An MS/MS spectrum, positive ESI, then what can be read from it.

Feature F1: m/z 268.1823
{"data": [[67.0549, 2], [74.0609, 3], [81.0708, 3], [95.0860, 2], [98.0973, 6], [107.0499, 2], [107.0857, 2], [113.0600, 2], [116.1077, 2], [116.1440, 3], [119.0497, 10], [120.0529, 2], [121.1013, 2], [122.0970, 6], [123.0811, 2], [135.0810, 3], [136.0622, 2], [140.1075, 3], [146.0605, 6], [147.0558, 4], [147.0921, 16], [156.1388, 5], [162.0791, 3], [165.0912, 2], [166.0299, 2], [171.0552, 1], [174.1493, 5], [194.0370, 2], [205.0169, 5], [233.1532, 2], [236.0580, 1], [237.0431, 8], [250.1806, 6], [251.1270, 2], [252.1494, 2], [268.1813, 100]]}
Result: Fragments with one fitting formula: 122.0970 C8H12N+, 116.1440 C7H18N+, 98.0973 C6H12N+, 95.0860 C7H11+, 81.0708 C6H9+, 67.0549 C5H7+. Retention time: 113 s.

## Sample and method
Organism or sample type: Homo sapiens
Acquired on: Q-Exactive
Preparation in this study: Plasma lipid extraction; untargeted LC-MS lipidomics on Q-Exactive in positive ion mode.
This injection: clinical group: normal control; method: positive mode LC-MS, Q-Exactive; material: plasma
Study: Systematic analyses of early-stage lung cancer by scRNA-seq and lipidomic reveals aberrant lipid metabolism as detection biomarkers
